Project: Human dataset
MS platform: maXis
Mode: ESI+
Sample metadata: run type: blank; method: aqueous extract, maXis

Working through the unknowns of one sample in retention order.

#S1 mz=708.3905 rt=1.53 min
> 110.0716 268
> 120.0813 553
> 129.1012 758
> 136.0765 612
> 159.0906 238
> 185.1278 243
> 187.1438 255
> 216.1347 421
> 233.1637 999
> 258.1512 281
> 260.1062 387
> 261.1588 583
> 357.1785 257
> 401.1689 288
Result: Small ions: 136.0765 C8H10NO+. Commonly read as 136.0765 (tyrosine immonium), though other structures fit.

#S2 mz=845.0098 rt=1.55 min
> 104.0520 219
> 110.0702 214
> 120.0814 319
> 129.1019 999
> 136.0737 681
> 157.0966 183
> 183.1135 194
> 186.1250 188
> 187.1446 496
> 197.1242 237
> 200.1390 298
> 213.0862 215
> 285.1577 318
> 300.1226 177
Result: Unassigned.

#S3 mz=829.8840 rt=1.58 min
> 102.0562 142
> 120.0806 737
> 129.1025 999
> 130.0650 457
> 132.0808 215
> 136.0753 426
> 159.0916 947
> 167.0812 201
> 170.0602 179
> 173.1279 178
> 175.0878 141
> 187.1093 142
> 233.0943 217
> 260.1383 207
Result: Small ions: 132.0808 C9H10N+, 130.0650 C9H8N+. Commonly read as 130.0650 (indole methylene), though other structures fit.

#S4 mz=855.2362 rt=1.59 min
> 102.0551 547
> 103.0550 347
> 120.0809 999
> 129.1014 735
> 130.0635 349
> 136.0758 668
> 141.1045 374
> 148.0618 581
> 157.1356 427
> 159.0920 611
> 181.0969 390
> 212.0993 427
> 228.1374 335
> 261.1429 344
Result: Small ions: 103.0550 C8H7+, 102.0551 C4H8NO2+.

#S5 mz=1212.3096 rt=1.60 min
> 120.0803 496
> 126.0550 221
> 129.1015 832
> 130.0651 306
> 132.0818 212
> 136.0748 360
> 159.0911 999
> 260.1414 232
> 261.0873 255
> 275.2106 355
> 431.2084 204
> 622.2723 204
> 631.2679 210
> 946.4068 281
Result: Small ions: 130.0651 C9H8N+. Commonly read as 130.0651 (indole methylene), though other structures fit.

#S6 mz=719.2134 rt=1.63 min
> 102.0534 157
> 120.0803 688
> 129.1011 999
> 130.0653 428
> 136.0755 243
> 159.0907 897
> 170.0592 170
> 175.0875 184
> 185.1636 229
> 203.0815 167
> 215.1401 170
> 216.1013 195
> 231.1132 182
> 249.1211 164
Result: Small ions: 130.0653 C9H8N+, 102.0534 C4H8NO2+. Commonly read as 130.0653 (indole methylene), though other structures fit.

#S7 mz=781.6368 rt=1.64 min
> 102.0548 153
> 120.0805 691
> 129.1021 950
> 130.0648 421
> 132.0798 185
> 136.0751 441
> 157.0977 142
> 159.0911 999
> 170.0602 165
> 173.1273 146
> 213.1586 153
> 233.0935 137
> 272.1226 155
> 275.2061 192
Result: Small ions: 130.0648 C9H8N+, 102.0548 C4H8NO2+. Commonly read as 130.0648 (indole methylene), though other structures fit.

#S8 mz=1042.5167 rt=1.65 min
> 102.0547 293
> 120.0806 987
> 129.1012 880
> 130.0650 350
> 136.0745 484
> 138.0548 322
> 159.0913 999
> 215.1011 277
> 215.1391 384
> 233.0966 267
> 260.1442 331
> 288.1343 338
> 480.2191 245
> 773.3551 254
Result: Small ions: 130.0650 C9H8N+, 102.0547 C4H8NO2+. Commonly read as 130.0650 (indole methylene), though other structures fit.

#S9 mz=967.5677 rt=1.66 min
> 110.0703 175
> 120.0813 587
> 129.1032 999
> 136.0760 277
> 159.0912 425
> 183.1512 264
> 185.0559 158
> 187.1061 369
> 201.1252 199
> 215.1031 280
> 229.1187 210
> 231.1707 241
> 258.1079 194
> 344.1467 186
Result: Unassigned.

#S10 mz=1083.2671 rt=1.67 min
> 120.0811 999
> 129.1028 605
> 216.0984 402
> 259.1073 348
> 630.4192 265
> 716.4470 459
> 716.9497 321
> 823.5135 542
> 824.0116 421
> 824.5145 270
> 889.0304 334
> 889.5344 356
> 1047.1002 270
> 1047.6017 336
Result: No annotation.

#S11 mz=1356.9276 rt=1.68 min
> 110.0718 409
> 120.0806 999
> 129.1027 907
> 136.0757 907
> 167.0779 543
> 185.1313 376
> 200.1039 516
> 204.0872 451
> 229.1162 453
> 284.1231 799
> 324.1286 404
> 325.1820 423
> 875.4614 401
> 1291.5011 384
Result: No confident match or formula.

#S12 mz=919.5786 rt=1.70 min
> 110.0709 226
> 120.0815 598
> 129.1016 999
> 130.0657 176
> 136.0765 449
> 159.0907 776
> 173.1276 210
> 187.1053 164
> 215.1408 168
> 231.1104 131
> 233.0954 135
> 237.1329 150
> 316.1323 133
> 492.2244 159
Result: Small ions: 136.0765 C8H10NO+, 130.0657 C9H8N+. Commonly read as 136.0765 (tyrosine immonium), 130.0657 (indole methylene), though other structures fit.

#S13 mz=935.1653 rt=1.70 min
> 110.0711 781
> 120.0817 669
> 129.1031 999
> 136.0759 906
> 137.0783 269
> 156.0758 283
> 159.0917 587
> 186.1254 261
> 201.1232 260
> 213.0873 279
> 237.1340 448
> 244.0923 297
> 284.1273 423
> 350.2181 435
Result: No confident match or formula.

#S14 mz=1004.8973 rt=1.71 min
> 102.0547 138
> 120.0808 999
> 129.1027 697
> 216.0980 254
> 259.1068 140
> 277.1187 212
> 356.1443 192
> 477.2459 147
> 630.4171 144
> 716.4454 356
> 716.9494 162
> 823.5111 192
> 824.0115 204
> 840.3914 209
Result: Small ions: 102.0547 C4H8NO2+.

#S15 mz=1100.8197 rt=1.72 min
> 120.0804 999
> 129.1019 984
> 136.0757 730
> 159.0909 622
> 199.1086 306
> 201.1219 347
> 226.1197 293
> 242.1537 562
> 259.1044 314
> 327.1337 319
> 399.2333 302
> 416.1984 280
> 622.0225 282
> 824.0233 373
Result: Not annotated.

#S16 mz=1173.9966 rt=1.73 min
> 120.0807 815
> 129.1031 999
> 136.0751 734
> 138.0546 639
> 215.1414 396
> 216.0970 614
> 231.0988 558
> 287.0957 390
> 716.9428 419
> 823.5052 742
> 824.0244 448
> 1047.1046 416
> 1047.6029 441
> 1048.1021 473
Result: No annotation.

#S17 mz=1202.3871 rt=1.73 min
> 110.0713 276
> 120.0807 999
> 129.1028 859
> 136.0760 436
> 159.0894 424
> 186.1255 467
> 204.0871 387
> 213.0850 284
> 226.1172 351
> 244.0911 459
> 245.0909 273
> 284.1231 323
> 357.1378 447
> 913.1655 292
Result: Unknown.

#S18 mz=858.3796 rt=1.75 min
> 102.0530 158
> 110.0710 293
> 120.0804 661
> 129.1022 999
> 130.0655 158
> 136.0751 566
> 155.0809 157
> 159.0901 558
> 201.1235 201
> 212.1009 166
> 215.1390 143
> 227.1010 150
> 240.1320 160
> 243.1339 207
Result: Small ions: 130.0655 C9H8N+. Commonly read as 130.0655 (indole methylene), though other structures fit.

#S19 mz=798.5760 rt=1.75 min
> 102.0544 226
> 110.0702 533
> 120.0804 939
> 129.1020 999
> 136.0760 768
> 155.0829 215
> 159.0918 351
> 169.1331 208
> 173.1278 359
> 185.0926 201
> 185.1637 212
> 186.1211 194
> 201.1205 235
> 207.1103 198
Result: Small ions: 102.0544 C4H8NO2+.

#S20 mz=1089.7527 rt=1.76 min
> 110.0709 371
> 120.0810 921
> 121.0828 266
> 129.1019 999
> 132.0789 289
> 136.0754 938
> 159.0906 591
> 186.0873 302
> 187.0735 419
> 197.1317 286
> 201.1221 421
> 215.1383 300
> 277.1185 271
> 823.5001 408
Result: Not annotated.

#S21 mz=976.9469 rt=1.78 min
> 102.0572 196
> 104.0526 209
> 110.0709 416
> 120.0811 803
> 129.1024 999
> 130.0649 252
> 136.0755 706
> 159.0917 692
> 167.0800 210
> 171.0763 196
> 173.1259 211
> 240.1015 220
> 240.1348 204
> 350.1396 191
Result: Small ions: 130.0649 C9H8N+. Commonly read as 130.0649 (indole methylene), though other structures fit.

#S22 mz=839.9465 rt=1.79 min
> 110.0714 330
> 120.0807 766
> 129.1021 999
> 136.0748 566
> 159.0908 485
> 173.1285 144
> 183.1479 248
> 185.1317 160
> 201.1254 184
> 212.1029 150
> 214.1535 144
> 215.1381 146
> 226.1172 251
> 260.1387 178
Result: Not annotated.

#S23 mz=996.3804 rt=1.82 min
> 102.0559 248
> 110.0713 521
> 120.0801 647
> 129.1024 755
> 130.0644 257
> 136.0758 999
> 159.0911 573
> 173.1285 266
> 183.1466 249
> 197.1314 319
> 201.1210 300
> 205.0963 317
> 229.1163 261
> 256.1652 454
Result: Small ions: 102.0559 C4H8NO2+.

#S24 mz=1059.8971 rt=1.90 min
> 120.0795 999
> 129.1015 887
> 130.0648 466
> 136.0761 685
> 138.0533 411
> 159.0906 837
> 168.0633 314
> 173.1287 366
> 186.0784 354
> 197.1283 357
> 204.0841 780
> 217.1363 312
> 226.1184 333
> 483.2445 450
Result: Small ions: 136.0761 C8H10NO+, 130.0648 C9H8N+. Commonly read as 136.0761 (tyrosine immonium), 130.0648 (indole methylene), though other structures fit.

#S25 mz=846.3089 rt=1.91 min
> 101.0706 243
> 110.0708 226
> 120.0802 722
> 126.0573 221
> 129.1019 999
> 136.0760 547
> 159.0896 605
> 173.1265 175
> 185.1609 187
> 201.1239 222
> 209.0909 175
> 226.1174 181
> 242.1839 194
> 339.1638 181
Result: Small ions: 101.0706 C4H9N2O+.

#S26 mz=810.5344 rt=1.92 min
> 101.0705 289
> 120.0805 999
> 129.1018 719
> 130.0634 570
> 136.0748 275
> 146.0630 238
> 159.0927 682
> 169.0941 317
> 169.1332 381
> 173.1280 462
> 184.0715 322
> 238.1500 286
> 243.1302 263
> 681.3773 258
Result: Small ions: 101.0705 C4H9N2O+.

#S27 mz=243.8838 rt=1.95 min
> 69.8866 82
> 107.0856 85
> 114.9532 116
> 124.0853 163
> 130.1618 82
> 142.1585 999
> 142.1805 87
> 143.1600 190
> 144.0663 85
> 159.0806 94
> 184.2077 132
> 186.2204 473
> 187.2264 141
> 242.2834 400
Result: No annotation.

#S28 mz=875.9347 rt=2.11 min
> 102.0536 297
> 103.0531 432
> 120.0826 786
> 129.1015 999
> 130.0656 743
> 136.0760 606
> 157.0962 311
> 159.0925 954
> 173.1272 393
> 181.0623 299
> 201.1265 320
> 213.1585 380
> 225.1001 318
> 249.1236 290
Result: Small ions: 130.0656 C9H8N+, 102.0536 C4H8NO2+. Commonly read as 130.0656 (indole methylene), though other structures fit.

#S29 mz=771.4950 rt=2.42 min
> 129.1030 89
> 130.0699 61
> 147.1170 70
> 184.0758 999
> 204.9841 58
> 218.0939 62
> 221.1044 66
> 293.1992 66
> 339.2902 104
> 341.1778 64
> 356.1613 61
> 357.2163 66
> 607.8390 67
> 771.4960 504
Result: Small ions: 147.1170 C11H15+.
